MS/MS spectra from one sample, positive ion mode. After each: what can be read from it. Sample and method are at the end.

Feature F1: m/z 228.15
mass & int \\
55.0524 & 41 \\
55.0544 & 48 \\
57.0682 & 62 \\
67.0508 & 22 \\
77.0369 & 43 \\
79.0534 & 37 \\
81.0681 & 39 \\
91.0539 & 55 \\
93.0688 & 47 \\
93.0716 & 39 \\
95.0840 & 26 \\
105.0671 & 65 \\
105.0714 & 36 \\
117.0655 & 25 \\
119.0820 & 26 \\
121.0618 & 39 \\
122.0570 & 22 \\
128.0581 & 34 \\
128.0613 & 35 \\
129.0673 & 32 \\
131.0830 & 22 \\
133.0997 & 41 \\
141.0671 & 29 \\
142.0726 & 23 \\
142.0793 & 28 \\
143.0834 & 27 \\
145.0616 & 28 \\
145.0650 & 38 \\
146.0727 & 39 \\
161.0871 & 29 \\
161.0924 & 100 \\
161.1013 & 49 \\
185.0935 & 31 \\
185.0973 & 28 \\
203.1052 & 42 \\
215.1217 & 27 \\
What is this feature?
Fragments with one fitting formula: 91.0539 C7H7+, 55.0544 C4H7+. Often a marker: 91.0539 (benzyl or tropylium); isomers are possible. No confident formula. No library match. Observed at 17.2 min.

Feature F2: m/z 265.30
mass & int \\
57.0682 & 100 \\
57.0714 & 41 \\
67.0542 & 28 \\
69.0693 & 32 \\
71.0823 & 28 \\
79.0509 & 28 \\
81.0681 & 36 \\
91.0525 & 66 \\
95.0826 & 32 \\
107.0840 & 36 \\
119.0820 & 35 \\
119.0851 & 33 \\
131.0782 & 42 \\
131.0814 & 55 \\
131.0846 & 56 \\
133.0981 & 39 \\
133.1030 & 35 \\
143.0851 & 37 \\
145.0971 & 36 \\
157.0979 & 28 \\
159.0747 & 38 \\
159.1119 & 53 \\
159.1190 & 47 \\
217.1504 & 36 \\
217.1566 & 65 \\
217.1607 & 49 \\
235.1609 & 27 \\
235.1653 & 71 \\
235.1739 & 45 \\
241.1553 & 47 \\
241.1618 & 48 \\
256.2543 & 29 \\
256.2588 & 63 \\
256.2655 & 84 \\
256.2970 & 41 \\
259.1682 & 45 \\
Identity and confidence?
No confident formula. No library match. Observed at 17.2 min.

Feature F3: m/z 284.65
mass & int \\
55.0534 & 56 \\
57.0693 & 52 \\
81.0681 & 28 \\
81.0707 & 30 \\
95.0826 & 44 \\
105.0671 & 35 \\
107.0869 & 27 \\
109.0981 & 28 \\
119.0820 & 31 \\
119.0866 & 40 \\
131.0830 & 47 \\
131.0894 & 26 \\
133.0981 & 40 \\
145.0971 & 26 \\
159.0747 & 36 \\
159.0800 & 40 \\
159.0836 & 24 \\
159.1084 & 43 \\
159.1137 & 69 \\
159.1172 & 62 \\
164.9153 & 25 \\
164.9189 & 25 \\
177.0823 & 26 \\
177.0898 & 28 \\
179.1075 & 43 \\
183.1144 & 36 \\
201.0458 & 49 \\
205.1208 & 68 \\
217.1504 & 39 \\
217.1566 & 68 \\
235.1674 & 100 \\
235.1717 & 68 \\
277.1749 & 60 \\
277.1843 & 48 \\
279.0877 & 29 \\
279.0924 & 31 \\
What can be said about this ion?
No confident formula. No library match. Observed at 17.2 min.

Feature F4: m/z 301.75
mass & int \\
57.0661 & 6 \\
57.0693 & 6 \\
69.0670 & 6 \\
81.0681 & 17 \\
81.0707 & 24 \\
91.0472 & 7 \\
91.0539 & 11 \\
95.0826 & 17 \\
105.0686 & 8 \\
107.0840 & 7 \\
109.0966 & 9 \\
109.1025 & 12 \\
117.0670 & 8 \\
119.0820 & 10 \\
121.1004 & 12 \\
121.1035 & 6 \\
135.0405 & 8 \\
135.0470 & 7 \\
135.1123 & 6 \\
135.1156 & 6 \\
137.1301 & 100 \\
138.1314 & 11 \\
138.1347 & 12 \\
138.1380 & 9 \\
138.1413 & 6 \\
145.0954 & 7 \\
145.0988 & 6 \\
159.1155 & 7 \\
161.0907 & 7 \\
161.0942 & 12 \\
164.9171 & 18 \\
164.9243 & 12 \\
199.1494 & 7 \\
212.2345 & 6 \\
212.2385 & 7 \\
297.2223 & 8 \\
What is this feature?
Fragments with one fitting formula: 91.0539 C7H7+. No confident formula. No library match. Observed at 17.2 min.

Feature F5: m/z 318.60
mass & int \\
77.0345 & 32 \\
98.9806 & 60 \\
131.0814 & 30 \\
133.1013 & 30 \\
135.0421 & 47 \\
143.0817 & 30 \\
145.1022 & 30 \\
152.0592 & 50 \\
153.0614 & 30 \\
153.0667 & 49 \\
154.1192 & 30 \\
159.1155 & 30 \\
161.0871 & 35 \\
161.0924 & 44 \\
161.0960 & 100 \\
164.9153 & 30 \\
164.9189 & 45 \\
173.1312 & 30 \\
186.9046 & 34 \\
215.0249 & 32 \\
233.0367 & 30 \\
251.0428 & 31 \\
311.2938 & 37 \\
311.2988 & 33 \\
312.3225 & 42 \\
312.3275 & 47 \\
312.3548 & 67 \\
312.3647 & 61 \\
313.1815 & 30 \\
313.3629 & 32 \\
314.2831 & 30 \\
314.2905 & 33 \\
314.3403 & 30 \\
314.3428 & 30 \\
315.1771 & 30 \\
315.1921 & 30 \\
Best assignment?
No confident formula. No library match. Observed at 17.2 min.

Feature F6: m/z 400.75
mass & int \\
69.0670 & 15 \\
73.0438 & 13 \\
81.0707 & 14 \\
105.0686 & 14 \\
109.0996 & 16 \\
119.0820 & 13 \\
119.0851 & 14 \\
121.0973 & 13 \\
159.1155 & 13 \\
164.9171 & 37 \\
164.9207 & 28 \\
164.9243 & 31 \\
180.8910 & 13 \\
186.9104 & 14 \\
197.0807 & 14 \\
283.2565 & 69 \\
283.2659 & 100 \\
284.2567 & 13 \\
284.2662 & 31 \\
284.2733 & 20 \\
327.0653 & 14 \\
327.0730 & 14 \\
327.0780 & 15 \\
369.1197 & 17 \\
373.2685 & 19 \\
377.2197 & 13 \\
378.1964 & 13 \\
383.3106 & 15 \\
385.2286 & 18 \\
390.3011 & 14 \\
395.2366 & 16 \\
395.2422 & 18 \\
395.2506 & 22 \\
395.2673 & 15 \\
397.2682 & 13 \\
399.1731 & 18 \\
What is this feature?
Fragments with one fitting formula: 121.0973 C4H13N2O2+, 119.0820 C4H11N2O2+. No confident formula. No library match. Observed at 17.2 min.

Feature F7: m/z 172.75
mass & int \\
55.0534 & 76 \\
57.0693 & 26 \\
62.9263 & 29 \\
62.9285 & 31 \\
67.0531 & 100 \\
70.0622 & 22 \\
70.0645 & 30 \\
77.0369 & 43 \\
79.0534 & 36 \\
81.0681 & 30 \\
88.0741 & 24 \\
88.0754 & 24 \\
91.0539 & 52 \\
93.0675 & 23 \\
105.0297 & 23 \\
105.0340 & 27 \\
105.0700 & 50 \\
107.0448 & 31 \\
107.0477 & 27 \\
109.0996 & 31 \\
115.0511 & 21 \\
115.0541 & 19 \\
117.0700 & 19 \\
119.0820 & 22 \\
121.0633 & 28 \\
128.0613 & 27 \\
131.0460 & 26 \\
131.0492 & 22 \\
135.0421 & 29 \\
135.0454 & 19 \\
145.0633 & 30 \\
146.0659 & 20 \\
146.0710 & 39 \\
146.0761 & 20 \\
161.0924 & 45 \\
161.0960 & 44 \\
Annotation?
No confident formula. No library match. Observed at 17.2 min.

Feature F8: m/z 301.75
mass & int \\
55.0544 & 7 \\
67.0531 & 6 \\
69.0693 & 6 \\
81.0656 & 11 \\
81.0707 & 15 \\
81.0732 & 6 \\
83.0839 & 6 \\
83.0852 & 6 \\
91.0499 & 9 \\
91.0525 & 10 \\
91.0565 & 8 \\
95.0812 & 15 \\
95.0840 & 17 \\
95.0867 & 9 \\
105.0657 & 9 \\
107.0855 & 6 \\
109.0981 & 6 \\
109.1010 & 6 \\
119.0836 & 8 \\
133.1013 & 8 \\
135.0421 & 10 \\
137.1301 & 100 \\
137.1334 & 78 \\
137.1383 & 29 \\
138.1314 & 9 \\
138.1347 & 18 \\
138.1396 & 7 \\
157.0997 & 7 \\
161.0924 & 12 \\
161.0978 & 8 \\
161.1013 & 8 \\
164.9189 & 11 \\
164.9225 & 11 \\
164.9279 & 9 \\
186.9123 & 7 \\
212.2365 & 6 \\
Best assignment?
Fragments with one fitting formula: 83.0852 C6H11+, 55.0544 C4H7+. No confident formula. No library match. Observed at 17.2 min.

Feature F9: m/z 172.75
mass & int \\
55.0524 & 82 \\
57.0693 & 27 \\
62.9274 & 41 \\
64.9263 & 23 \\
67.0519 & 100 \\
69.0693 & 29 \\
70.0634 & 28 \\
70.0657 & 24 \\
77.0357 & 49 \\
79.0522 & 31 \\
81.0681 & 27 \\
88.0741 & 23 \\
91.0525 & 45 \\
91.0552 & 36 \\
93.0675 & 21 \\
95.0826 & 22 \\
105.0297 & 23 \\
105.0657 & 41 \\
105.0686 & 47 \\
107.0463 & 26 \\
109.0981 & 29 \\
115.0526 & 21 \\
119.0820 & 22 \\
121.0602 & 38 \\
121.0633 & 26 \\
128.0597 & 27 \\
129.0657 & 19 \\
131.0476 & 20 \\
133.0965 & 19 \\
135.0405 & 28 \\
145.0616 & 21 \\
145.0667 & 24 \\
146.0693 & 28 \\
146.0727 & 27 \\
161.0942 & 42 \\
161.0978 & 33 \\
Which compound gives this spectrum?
No confident formula. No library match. Observed at 17.2 min.

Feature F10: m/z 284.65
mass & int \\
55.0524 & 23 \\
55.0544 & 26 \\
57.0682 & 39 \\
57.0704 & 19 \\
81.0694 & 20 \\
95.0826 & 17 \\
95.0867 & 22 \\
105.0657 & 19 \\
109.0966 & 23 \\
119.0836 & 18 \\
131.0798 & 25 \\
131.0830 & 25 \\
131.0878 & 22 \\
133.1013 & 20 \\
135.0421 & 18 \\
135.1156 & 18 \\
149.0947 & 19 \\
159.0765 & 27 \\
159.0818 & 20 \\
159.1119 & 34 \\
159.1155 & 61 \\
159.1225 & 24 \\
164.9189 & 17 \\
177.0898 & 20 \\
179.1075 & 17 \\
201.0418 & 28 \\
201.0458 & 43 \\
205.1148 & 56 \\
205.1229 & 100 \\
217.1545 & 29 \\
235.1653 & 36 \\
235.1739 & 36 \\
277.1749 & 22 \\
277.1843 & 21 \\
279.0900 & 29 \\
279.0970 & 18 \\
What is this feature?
Fragments with one fitting formula: 57.0704 C4H9+, 55.0544 C4H7+. No confident formula. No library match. Observed at 17.2 min.

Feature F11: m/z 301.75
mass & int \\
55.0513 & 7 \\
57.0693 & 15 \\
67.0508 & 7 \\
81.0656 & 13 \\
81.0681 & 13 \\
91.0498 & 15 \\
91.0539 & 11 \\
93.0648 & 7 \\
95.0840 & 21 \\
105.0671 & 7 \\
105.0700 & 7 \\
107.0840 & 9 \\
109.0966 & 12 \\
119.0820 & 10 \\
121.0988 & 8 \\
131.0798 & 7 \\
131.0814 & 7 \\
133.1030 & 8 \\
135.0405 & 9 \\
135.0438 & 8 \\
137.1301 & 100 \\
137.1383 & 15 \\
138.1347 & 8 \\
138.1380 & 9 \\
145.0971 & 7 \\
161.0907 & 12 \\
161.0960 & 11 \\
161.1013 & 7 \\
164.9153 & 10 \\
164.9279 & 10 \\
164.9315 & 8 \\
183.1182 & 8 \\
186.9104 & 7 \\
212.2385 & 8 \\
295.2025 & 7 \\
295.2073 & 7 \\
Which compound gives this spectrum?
Fragments with one fitting formula: 91.0539 C7H7+. No confident formula. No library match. Observed at 17.2 min.

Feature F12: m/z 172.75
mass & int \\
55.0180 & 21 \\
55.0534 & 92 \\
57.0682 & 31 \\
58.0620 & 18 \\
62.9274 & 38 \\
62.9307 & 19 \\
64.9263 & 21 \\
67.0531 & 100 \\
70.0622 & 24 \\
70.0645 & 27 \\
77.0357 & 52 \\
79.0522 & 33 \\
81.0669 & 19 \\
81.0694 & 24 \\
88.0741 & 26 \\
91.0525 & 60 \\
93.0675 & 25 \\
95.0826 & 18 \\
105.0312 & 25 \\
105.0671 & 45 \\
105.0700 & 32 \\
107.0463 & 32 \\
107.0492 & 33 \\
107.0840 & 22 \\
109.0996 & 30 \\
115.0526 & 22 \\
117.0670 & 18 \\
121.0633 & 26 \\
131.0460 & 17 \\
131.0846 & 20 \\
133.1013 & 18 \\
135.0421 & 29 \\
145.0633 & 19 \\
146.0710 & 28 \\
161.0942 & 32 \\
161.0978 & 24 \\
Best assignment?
No confident formula. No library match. Observed at 17.2 min.

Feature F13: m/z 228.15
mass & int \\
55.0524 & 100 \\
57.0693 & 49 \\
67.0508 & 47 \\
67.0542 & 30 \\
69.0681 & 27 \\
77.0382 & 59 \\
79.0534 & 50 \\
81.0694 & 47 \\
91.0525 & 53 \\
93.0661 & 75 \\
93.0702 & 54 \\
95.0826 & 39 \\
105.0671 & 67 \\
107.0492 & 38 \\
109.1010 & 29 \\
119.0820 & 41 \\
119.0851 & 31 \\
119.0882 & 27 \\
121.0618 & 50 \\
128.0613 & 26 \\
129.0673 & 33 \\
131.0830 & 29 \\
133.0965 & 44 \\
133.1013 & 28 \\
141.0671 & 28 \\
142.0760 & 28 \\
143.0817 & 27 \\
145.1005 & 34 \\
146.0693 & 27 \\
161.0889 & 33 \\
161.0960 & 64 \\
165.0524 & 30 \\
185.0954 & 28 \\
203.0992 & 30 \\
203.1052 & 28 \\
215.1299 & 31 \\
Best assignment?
Fragments with one fitting formula: 133.1013 C10H13+, 109.1010 C8H13+, 93.0702 C7H9+, 77.0382 C6H5+, 67.0542 C5H7+. No confident formula. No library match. Observed at 17.2 min.

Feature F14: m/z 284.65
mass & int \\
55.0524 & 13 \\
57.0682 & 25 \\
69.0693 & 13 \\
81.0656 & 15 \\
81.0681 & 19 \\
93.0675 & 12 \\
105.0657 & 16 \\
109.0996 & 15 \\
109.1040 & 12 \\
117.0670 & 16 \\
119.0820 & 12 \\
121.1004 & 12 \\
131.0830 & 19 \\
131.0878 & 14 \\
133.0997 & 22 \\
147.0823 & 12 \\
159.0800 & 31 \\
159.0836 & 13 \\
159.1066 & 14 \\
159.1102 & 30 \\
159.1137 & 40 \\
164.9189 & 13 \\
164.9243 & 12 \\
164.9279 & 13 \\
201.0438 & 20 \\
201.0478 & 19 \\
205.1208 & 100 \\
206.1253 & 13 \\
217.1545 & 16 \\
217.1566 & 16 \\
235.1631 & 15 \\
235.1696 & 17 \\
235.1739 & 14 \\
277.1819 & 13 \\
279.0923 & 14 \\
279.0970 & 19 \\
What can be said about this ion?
No confident formula. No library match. Observed at 17.2 min.

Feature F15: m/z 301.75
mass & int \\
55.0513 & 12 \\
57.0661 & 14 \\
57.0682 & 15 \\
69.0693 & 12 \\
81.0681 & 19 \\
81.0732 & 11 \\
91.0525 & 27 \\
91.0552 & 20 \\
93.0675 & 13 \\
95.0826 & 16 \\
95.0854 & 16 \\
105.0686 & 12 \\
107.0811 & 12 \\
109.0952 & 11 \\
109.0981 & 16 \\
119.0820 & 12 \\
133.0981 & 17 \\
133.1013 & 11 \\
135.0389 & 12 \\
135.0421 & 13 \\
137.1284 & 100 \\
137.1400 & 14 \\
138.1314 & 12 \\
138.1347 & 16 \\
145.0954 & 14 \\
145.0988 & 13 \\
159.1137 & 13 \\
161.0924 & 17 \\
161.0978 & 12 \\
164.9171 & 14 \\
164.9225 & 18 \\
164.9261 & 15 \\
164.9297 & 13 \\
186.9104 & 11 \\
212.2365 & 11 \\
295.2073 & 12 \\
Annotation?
Fragments with one fitting formula: 95.0854 C7H11+. No confident formula. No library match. Observed at 17.2 min.

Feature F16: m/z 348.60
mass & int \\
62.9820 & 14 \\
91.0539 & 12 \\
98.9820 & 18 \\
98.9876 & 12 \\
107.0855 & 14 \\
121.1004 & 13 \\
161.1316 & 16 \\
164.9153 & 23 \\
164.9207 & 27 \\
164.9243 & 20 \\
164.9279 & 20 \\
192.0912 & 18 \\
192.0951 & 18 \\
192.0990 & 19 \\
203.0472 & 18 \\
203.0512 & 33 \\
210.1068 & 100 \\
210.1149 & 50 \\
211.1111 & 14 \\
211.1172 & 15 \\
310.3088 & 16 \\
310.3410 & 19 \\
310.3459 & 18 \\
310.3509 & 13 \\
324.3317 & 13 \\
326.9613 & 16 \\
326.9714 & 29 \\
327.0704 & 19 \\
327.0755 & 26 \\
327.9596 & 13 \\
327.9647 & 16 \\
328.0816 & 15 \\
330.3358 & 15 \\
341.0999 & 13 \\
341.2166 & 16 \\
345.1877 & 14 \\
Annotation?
Fragments with one fitting formula: 107.0855 C8H11+, 91.0539 C7H7+. No confident formula. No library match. Observed at 17.2 min.

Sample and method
Source given for the study: Water
Method: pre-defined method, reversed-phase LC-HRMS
Material: river water passive sampler extract
MassIVE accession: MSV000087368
